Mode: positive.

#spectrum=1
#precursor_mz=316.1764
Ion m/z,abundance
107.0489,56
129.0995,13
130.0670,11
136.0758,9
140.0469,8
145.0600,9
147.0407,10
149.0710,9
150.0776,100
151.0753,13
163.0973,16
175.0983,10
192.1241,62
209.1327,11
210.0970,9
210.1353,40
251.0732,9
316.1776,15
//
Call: Fragments with one fitting formula: 136.0758 C8H10NO+. RT = 0.7 min

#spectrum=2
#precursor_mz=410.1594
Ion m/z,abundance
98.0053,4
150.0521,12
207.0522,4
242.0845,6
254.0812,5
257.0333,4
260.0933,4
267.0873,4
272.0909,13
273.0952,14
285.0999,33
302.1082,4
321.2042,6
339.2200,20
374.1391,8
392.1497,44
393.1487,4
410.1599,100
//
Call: Ion formula probably C23H24NO6+. RT = 2.2 min.
Peaks:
  254.0812: C15H12NO3+
  267.0873: C13H15O6+
  272.0909: C15H14NO4+
  285.0999: C16H15NO4+•
  374.1391: C23H20NO4+ (loss of 2 H2O)
  392.1497: C23H22NO5+ (loss of H2O)
  410.1599: C23H24NO6+ (precursor)

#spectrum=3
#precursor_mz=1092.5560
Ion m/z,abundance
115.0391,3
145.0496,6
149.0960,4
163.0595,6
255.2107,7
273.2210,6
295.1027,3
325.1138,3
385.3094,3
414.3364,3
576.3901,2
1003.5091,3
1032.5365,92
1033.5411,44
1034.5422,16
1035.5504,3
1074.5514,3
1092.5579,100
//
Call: Ion formula probably C52H86NO23+. RT = 3.1 min.
Possible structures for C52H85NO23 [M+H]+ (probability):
  CC(=O)OC1CC(C)CNC12OC1CC3C4CCC5CC(OC6OC(CO)C(OC7OC(CO)C(O)C(OC8OCC(O)C(O)C8O)C7OC7OC(CO)C(O)C(O)C7O)C(O)C6O)CCC5(C)C4CCC3(C)C1C2C 0.23
  something else 0.77
Peaks:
  145.0496: C6H9O4+
  163.0595: C6H11O5+
  255.2107: C19H27+
  273.2210: C19H29O+
  1032.5365: C50H82NO21+ (loss of C2H4O2)
  1092.5579: C52H86NO23+ (precursor)

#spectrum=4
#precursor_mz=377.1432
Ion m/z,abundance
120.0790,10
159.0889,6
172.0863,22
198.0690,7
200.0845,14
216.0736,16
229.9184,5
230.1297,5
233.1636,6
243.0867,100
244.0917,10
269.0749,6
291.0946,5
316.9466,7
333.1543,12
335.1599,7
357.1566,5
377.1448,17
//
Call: Likely Riboflavin, Cc1cc2nc3c(=O)[nH]c(=O)nc-3n(CC(O)C(O)C(O)CO)c2cc1C (C17H20N4O6, [M+H]+). Class: Pteridines and derivatives. RT = 0.9 min.
Possible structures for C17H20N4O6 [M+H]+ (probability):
  Riboflavin, Cc1cc2nc3c(=O)[nH]c(=O)nc-3n(CC(O)C(O)C(O)CO)c2cc1C 0.88
  something else 0.12
Peaks:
  172.0863: C10H10N3+
  216.0736: C8H12N2O5+•
  233.1636: C14H21N2O+
  269.0749: C11H13N2O6+
  333.1543: C16H21N4O4+ (loss of CO2)
  377.1448: C17H21N4O6+ (precursor)

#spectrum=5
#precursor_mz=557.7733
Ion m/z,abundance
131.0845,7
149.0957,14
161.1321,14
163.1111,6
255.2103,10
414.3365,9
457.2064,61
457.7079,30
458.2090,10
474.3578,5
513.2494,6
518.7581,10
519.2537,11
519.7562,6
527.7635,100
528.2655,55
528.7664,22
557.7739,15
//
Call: Neutral losses: CH2O to 527.7635. Fragments with one fitting formula: 161.1321 C12H17+, 131.0845 C10H11+. RT = 3.1 min

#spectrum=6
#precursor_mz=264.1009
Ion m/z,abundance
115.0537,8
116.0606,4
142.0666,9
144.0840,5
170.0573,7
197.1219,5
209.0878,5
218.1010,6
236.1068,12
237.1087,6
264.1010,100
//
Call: The ion is C17H14NO2+. RT = 2.0 min

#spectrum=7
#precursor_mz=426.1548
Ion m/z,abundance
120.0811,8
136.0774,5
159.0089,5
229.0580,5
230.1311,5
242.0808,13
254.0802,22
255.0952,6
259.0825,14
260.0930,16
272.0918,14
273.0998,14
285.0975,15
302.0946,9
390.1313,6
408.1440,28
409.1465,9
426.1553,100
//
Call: Ion formula probably C23H24NO7+. RT = 1.2 min.
Peaks:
  120.0811: C8H10N+
  229.0580: C9H11NO6+•
  230.1311: C15H18O2+•
  242.0808: C14H12NO3+
  254.0802: C15H12NO3+
  259.0825: C14H13NO4+•
  272.0918: C15H14NO4+
  273.0998: C15H15NO4+•
  285.0975: C13H17O7+
  302.0946: C20H14O3+•
  390.1313: C23H20NO5+ (loss of 2 H2O)
  408.1440: C23H22NO6+ (loss of H2O)
  426.1553: C23H24NO7+ (precursor)

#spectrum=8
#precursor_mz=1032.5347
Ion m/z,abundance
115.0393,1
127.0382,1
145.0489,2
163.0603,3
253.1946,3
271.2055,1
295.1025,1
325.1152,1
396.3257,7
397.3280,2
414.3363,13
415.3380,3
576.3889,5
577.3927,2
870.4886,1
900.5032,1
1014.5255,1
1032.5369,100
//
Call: Tentatively CC1CC(O)C2C(C)C3C(CC4C5CC=C6CC(OC7OC(CO)C(OC8OC(CO)C(O)C(OC9OCC(O)C(O)C9O)C8OC8OC(CO)C(O)C(O)C8O)C(O)C7O)CCC6(C)C5CCC43C)N2C1 or a related isomer (C50H81NO21, [M+H]+). Class: Steroids and steroid derivatives. RT = 3.0 min.
Possible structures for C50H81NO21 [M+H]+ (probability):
  Dehydrotomatine, CC1CCC2(NC1)OC1CC3C4CC=C5CC(OC6OC(CO)C(OC7OC(CO)C(O)C(OC8OCC(O)C(O)C8O)C7OC7OC(CO)C(O)C(O)C7O)C(O)C6O)CCC5(C)C4CCC3(C)C1C2C 0.29
  CC1CCC2(C)C(=NC1)OC1CC3C4CCC5CC(OC6OC(CO)C(OC7OC(CO)C(O)C(OC8OCC(O)C(O)C8O)C7OC7OC(CO)C(O)C(O)C7O)C(O)C6O)CCC5(C)C4CCC3(C)C12 0.09
  CC1CC(O)C2C(C)C3C(CC4C5CC=C6CC(OC7OC(CO)C(OC8OC(CO)C(O)C(OC9OCC(O)C(O)C9O)C8OC8OC(CO)C(O)C(O)C8O)C(O)C7O)CCC6(C)C5CCC43C)N2C1 0.06
  something else 0.56
Peaks:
  115.0393: C5H7O3+
  127.0382: C6H7O3+
  145.0489: C6H9O4+
  163.0603: C6H11O5+
  253.1946: C19H25+
  271.2055: C19H27O+
  295.1025: C11H19O9+
  396.3257: C27H42NO+
  414.3363: C27H44NO2+
  576.3889: C33H54NO7+
  1014.5255: C50H80NO20+ (loss of H2O)
  1032.5369: C50H82NO21+ (precursor)

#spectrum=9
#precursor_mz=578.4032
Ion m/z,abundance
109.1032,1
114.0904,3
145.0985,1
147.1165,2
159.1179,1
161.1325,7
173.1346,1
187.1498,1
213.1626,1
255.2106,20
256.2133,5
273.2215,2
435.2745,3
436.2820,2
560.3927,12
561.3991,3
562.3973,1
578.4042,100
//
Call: Tentatively CC1CCC2(NC1)OC1CC3C4CCC5CC(OC6OC(CO)C(O)C(O)C6O)CCC5(C)C4CCC3(C)C1C2C or a related isomer (C33H55NO7, [M+H]+). Class: Steroids and steroid derivatives. RT = 2.6 min.
Possible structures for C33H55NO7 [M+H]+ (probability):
  CC1CCC2(NC1)OC1CC3C4CCC5CC(OC6OC(CO)C(O)C(O)C6O)CCC5(C)C4CCC3(C)C1C2C 0.41
  something else 0.59
Peaks:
  114.0904: C6H12NO+
  147.1165: C11H15+
  161.1325: C12H17+
  213.1626: C16H21+
  255.2106: C19H27+
  273.2215: C19H29O+
  435.2745: C25H39O6+
  560.3927: C33H54NO6+ (loss of H2O)
  561.3991: C33H55NO6+•
  578.4042: C33H56NO7+ (precursor)

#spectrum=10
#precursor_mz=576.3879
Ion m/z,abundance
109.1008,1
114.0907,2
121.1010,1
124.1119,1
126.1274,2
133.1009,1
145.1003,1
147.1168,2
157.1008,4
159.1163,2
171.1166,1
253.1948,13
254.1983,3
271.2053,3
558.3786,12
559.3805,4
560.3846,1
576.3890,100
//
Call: Tentatively 3beta-{O-glucopyranosyloxy}-22alphaN-spirosol-5-ene, CC1CCC2(NC1)OC1CC3C4CC=C5CC(OC6OC(CO)C(O)C(O)C6O)CCC5(C)C4CCC3(C)C1C2C or a related isomer (C33H53NO7, [M+H]+). Class: Steroids and steroid derivatives. RT = 3.0 min.
Possible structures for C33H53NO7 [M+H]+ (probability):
  3beta-{O-glucopyranosyloxy}-22alphaN-spirosol-5-ene, CC1CCC2(NC1)OC1CC3C4CC=C5CC(OC6OC(CO)C(O)C(O)C6O)CCC5(C)C4CCC3(C)C1C2C 0.57
  something else 0.43
Peaks:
  109.1008: C8H13+
  114.0907: C6H12NO+
  121.1010: C9H13+
  124.1119: C8H14N+
  126.1274: C8H16N+
  133.1009: C10H13+
  145.1003: C11H13+
  147.1168: C11H15+
  157.1008: C12H13+
  159.1163: C12H15+
  171.1166: C13H15+
  253.1948: C19H25+
  271.2053: C19H27O+
  558.3786: C33H52NO6+ (loss of H2O)
  576.3890: C33H54NO7+ (precursor)

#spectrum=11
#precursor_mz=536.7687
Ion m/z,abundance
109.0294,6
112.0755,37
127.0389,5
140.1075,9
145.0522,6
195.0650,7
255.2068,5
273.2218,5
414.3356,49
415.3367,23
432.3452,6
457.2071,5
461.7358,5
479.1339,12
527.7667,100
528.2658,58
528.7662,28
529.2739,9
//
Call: Fragments with one fitting formula: 140.1075 C8H14NO+, 127.0389 C6H7O3+. RT = 2.3 min

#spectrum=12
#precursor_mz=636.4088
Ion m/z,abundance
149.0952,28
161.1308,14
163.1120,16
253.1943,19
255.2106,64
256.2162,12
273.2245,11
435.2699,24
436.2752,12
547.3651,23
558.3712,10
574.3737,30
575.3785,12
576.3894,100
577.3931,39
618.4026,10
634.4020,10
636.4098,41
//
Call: Likely formula C35H57NO9 ([M+H]+, ion C35H58NO9+). Class: Steroids and steroid derivatives. RT = 3.0 min.
Possible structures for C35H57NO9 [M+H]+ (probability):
  CC(=O)OC1CC(C)CNC12OC1CC3C4CCC5CC(OC6OC(CO)C(O)C(O)C6O)CCC5(C)C4CCC3(C)C1C2C (in silico) 0.09
  CC(=O)OC1CC2C3CC=C4CC(OC5OC(CO)C(O)C(O)C5O)CCC4(C)C3CCC2(C)C1C(C)(O)C1CCC(C)CN1 (in silico) 0.06
  something else 0.85
Peaks:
  149.0952: C10H13O+
  163.1120: C11H15O+
  253.1943: C19H25+
  255.2106: C19H27+
  574.3737: C33H52NO7+ (loss of C2H6O2)
  576.3894: C33H54NO7+ (loss of C2H4O2)
  618.4026: C35H56NO8+ (loss of H2O)
  636.4098: C35H58NO9+ (precursor)

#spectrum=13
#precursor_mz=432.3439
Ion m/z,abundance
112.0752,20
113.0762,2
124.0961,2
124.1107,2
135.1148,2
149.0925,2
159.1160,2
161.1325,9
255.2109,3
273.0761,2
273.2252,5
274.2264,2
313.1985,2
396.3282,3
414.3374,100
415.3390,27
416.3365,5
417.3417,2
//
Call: Likely formula C27H45NO3 ([M+H]+, ion C27H46NO3+). Class: Steroids and steroid derivatives. A better scan would help confirm this. RT = 2.3 min.
Possible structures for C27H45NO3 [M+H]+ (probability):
  CC1CNC2C(C)C3C(CC4C5CCC6CC(O)CCC6(C)C5CCC43C)OC2(O)C1 0.28
  CC1CNC2(CC1O)OC1CC3C4CCC5CC(O)CCC5(C)C4CCC3(C)C1C2C 0.05
  Peimine, CC1CCC2N(C1)CC1C3CC4C(CC(O)C5CC(O)CCC54C)C3CCC1C2(C)O 0.03
  something else 0.64
Peaks:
  112.0752: C6H10NO+
  161.1325: C12H17+
  414.3374: C27H44NO2+ (loss of H2O)

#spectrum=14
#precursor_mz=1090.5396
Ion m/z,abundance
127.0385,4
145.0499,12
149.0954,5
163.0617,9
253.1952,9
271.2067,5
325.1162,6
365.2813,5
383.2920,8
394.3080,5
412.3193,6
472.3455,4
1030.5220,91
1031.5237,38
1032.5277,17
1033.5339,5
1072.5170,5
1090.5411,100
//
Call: Likely formula C52H83NO23 ([M+H]+, ion C52H84NO23+). RT = 3.0 min.
Possible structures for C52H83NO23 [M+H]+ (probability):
  CC(=O)OC1CC(C)CNC12OC1CC3C4CC=C5CC(OC6OC(CO)C(OC7OC(CO)C(O)C(OC8OCC(O)C(O)C8O)C7OC7OC(CO)C(O)C(O)C7O)C(O)C6O)CCC5(C)C4CCC3(C)C1C2C (in silico) 0.20
  something else 0.80
Peaks:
  127.0385: C6H7O3+
  145.0499: C6H9O4+
  149.0954: C10H13O+
  253.1952: C19H25+
  271.2067: C19H27O+
  365.2813: C26H37O+
  383.2920: C26H39O2+
  394.3080: C27H40NO+
  412.3193: C27H42NO2+
  1030.5220: C50H80NO21+ (loss of C2H4O2)
  1090.5411: C52H84NO23+ (precursor)

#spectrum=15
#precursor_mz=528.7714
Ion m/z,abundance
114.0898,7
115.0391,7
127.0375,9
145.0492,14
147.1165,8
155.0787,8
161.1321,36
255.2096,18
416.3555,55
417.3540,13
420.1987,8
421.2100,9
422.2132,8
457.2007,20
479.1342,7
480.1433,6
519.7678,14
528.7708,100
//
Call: Fragments with one fitting formula: 161.1321 C12H17+, 147.1165 C11H15+, 115.0391 C5H7O3+. RT = 2.6 min

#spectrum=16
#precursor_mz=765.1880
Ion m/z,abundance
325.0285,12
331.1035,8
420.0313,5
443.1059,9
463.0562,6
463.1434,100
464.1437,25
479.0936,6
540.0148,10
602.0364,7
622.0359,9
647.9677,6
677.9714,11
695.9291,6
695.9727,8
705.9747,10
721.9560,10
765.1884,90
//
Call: Likely quercetin 3-(2G-xylosylrutinoside), CC1OC(OCC2OC(Oc3c(-c4ccc(O)c(O)c4)oc4cc(O)cc(O)c4c3=O)C(OC3OCC(O)C(O)C3O)C(O)C2O)C(O)C(O)C1O or a close isomer (C32H38O20, [M+Na]+). Class: Flavonoids. A better scan would help confirm this. RT = 1.1 min.
Possible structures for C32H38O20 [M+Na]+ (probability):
  quercetin 3-(2G-xylosylrutinoside), CC1OC(OCC2OC(Oc3c(-c4ccc(O)c(O)c4)oc4cc(O)cc(O)c4c3=O)C(OC3OCC(O)C(O)C3O)C(O)C2O)C(O)C(O)C1O 0.07
  CC1OC(OCC2OC(Oc3c(-c4ccc(O)c(O)c4)oc4cc(O)cc(O)c4c3=O)C(OC3OCC(O)(CO)C3O)C(O)C2O)C(O)C(O)C1O 0.06
  Helicianeoide B, CC1OC(Oc2c(-c3ccc(O)c(O)c3)oc3cc(O)cc(O)c3c2=O)C(OC2OC(COC3OCC(O)C(O)C3O)C(O)C(O)C2O)C(O)C1O 0.03
  something else 0.84
Peaks:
  331.1035: C14H19O9+
  479.0936: C23H20NaO10+
  765.1884: C32H38NaO20+ (precursor)

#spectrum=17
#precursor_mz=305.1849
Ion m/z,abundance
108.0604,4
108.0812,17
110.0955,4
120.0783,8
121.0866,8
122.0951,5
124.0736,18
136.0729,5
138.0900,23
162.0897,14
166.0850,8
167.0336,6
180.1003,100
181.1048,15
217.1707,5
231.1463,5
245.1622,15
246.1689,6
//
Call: Fragments with one fitting formula: 121.0866 C5H13O3+, 108.0812 C7H10N+. RT = 2.7 min

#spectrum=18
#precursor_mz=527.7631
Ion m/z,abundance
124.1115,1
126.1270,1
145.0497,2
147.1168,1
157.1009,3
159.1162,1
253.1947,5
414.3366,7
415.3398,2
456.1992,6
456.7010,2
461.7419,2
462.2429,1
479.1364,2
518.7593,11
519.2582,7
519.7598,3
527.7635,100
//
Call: Fragments with one fitting formula: 159.1162 C12H15+, 157.1009 C12H13+, 147.1168 C11H15+, 126.1270 C8H16N+, 124.1115 C8H14N+. RT = 3.0 min

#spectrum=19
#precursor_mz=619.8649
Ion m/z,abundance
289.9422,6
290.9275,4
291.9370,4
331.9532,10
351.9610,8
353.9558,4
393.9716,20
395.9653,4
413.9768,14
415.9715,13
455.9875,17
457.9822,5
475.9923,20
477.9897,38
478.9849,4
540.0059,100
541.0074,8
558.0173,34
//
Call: Likely inorganic or metal-containing ion. RT = 2.9 min

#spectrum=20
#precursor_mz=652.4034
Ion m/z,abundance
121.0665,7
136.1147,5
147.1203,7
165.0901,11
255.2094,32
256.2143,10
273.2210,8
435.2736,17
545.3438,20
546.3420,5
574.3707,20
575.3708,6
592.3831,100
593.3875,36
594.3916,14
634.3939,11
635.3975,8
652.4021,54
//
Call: Likely formula C35H57NO10 ([M+H]+, ion C35H58NO10+). RT = 2.6 min.
Possible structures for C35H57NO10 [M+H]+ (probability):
  CC(=O)OC1CC(CO)CNC12OC1CC3C4CCC5CC(OC6OC(CO)C(O)C(O)C6O)CCC5(C)C4CCC3(C)C1C2C (in silico) 0.21
  something else 0.79
Peaks:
  165.0901: C10H13O2+
  255.2094: C19H27+
  273.2210: C19H29O+
  435.2736: C25H39O6+
  545.3438: C32H49O7+
  546.3420: C31H48NO7+
  592.3831: C33H54NO8+ (loss of C2H4O2)
  634.3939: C35H56NO9+ (loss of H2O)
  652.4021: C35H58NO10+ (precursor)

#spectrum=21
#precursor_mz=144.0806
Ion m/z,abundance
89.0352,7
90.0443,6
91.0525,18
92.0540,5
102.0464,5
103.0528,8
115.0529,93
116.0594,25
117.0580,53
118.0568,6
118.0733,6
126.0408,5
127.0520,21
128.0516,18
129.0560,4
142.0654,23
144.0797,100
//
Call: The ion is C10H10N+. This ion alone may not settle the call. RT = 0.8 min

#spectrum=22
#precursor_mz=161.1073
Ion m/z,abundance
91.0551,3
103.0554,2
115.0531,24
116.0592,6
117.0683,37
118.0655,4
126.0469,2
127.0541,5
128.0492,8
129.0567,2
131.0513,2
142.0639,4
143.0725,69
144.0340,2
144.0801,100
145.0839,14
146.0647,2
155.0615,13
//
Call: Likely Tryptamine, NCCc1c[nH]c2ccccc12 (C10H12N2, [M+H]+). Class: Indoles and derivatives. RT = 0.8 min.
Possible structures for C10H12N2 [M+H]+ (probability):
  Tryptamine, NCCc1c[nH]c2ccccc12 0.83
  something else 0.17
Peaks:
  115.0531: C9H7+ (loss of CH6N2)
  118.0655: C8H8N+ (loss of C2H5N)
  143.0725: C10H9N+•
  144.0801: C10H10N+ (loss of NH3)

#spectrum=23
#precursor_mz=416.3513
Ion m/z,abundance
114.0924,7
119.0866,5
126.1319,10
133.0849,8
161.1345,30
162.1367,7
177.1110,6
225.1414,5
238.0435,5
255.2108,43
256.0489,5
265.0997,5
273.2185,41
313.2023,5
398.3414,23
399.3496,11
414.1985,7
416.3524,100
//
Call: Tentatively Tomatidine, CC1CCC2(NC1)OC1CC3C4CCC5CC(O)CCC5(C)C4CCC3(C)C1C2C (C27H45NO2, [M+H]+). RT = 2.6 min

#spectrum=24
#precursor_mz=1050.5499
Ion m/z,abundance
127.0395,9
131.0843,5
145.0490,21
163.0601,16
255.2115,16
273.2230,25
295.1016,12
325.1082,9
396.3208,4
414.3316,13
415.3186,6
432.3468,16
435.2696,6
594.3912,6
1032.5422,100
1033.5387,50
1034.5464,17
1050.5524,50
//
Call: Neutral losses: H2O to 1032.5422. Fragments with one fitting formula: 127.0395 C6H7O3+. RT = 2.3 min

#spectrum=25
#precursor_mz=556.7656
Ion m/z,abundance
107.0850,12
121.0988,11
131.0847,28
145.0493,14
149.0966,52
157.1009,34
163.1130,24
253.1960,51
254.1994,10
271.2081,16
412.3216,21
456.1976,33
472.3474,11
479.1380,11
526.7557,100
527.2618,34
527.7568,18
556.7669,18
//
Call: Neutral losses: CH2O to 526.7557. Fragments with one fitting formula: 157.1009 C12H13+, 149.0966 C10H13O+, 131.0847 C10H11+, 107.0850 C8H11+. RT = 3.0 min

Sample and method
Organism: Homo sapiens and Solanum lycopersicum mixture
Acquired on: maXis
Extract: 70/30 methanol/water, SPE Oasis HLB
Serum percent: 0
Material: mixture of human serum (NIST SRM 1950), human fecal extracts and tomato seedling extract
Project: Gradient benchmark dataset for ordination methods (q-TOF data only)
